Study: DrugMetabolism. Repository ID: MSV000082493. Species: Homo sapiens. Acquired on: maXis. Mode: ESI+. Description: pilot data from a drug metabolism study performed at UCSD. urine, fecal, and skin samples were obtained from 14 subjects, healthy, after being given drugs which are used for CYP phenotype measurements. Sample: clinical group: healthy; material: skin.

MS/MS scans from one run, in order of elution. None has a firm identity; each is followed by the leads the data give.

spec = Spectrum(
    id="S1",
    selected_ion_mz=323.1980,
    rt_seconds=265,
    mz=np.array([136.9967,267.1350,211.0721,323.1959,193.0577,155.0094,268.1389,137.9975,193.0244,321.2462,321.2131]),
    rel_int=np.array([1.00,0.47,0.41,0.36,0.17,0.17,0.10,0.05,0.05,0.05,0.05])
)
Ion formula probably C15H32O5P+. This scan alone may not settle the call.

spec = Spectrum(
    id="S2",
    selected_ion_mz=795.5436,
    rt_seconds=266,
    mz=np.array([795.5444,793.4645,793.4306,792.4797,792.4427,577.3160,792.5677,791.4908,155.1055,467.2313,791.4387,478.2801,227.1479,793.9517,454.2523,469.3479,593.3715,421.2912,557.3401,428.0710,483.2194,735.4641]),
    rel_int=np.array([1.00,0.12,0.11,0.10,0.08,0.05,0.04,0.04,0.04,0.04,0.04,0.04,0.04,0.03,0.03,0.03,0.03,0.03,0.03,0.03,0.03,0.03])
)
Ion formula probably C39H80NaO14+. This ion alone may not settle the call.

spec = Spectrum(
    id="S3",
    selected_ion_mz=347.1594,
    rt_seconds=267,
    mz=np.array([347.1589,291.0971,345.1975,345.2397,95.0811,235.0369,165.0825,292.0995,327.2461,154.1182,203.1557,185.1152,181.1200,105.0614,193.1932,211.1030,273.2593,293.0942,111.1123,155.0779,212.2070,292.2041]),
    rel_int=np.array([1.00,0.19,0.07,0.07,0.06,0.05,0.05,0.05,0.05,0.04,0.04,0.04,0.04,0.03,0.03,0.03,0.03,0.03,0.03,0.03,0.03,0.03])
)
Ion formula probably C14H29NaO6P+. This scan alone may not settle the call.

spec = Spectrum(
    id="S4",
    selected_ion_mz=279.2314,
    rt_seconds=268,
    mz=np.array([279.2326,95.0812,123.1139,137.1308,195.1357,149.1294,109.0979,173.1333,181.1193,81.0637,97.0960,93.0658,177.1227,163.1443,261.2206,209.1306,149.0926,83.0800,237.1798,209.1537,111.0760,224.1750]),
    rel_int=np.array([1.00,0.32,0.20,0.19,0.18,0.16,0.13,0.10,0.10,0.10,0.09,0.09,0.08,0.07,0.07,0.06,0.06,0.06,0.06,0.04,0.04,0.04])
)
The ion is C18H31O2+.

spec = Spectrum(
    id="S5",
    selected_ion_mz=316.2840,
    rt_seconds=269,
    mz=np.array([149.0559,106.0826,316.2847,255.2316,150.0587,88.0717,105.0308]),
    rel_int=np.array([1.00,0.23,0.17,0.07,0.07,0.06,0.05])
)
Ion formula probably C18H38NO3+. This scan alone may not settle the call. Much of the strong signal is not assigned to this ion.

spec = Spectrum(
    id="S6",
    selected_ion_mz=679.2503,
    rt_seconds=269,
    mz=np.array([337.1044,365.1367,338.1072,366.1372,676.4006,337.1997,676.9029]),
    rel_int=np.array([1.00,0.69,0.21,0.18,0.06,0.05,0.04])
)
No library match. Candidate ion formulas, none certain: C40H39O10+ (score 0.13, explains 86%).

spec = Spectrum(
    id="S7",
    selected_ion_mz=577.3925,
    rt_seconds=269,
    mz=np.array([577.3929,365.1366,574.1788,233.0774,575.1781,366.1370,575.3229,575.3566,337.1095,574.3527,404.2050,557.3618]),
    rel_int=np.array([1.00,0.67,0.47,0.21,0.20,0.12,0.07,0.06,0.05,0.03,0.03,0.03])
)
Ion formula probably C28H58NaO10+. This ion alone may not settle the call.
Annotated peaks: 337.1095: C11H22NaO10+ | 365.1366: C13H26NaO10+ | 577.3929: C28H58NaO10+ precursor

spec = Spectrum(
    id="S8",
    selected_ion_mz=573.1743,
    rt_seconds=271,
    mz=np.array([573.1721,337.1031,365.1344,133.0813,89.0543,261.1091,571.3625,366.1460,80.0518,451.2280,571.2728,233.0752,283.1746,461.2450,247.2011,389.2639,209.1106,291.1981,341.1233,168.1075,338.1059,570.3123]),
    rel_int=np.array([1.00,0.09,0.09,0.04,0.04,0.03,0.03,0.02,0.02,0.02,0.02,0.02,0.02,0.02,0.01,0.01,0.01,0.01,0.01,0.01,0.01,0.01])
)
The ion is C30H30NaO10+. This ion alone may not settle the call.

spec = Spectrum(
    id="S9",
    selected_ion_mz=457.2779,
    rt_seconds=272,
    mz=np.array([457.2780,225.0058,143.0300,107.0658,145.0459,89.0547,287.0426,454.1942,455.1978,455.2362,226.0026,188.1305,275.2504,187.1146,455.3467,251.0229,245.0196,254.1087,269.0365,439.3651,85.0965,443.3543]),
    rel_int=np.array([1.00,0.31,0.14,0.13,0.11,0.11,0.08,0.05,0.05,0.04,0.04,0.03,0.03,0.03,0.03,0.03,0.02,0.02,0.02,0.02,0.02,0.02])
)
Ion formula probably C22H42NaO8+. This ion alone may not settle the call.

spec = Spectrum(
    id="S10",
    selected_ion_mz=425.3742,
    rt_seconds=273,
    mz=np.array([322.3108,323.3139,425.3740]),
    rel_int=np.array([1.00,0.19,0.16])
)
Tentatively CCCCCCCCC=CCCCCCCCC(=O)NCCC[N+](C)(C)CC(=O)[O-] or a related isomer (C25H48N2O3, [M+H]+).
Annotated peaks: 322.3108: C21H40NO+ | 425.3740: C25H49N2O3+ precursor
Structure candidates for C25H48N2O3 [M+H]+, most likely first: CCCCCCCCC=CCCCCCCCC(=O)NCCC[N+](C)(C)CC(=O)[O-] 0.69 | other 0.31

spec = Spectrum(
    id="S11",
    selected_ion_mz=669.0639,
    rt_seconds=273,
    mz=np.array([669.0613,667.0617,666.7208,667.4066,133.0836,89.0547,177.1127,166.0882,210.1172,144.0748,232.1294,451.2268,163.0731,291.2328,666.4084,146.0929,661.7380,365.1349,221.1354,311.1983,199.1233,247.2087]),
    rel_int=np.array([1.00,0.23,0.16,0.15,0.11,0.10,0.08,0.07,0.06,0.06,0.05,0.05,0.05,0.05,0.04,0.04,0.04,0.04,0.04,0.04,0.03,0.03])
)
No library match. No formula scored well. By mass alone: 144.0748 C5H10N3O2+.

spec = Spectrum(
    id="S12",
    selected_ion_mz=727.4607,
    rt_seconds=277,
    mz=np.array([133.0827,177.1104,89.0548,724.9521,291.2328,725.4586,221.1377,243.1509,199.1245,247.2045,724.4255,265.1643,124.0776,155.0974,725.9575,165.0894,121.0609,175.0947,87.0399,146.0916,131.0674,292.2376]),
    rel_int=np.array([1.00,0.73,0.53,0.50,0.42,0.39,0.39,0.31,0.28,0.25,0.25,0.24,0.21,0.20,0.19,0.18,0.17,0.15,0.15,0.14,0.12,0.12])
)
Ion formula probably C37H68NaO12+. This spectrum alone may not be enough to confirm it.

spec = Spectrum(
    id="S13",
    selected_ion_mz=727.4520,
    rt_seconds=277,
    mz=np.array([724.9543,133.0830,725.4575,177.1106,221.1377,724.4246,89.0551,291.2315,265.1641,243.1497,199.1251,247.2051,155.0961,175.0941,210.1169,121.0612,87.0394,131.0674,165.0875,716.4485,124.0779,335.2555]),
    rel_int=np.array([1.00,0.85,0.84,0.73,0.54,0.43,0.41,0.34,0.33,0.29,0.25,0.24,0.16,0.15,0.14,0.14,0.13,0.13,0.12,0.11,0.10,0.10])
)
Ion formula probably C37H68NaO12+. This spectrum alone may not be enough to confirm it.

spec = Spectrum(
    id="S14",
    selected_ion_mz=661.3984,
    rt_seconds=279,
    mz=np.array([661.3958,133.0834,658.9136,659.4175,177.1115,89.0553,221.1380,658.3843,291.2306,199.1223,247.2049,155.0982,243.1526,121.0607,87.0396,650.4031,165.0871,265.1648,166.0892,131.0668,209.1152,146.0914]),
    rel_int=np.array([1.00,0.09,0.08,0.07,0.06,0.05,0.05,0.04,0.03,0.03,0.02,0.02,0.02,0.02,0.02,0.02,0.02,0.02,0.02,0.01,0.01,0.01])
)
Ion formula probably C30H61O15+.

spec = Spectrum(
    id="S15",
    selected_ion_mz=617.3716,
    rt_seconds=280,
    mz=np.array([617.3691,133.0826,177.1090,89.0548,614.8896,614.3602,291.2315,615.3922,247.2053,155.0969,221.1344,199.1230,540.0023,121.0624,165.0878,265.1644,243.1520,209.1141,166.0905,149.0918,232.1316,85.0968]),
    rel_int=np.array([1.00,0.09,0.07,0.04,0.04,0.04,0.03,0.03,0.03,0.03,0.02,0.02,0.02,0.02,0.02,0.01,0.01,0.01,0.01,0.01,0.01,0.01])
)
Ion formula probably C28H57O14+. This scan alone may not settle the call.

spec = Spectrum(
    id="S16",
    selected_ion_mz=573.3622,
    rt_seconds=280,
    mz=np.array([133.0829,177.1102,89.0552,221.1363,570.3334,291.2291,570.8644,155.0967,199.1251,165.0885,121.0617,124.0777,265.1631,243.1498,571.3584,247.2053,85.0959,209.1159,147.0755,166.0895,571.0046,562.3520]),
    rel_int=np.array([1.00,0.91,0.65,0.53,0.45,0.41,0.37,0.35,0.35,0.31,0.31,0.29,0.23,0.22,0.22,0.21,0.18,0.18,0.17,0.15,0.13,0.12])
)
Ion formula probably C30H53O10+. This scan alone may not settle the call.

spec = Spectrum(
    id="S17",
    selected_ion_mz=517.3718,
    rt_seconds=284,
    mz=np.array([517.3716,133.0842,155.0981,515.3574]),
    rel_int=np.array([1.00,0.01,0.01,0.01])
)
Ion formula probably C26H54NaO8+. This scan alone may not settle the call.

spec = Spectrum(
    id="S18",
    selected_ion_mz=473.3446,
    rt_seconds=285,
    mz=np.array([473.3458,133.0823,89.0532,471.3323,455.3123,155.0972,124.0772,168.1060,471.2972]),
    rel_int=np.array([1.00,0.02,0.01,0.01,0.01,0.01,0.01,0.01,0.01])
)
Ion formula probably C26H49O7+. This scan alone may not settle the call.

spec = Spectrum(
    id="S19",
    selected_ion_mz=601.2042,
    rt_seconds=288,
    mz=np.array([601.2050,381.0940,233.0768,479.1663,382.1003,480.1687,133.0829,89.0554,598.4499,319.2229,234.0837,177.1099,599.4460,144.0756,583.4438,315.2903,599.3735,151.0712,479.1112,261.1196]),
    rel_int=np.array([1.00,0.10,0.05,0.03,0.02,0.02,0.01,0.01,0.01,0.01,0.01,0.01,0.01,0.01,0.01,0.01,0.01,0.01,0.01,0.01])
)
Ion formula probably C25H38NaO15+. This spectrum alone may not be enough to confirm it.

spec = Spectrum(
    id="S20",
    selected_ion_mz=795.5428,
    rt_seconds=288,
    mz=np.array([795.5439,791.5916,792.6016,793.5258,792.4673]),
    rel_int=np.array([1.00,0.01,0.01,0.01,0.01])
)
Ion formula probably C39H80NaO14+. This ion alone may not settle the call.

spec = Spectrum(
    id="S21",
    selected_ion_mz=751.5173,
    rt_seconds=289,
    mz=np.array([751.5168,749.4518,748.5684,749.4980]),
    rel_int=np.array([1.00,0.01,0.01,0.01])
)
The ion is C37H76NaO13+. This ion alone may not settle the call.

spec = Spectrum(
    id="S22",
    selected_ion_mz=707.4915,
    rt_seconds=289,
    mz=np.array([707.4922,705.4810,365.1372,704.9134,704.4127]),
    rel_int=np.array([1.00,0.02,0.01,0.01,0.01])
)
Ion formula probably C35H72NaO12+. This ion alone may not settle the call.
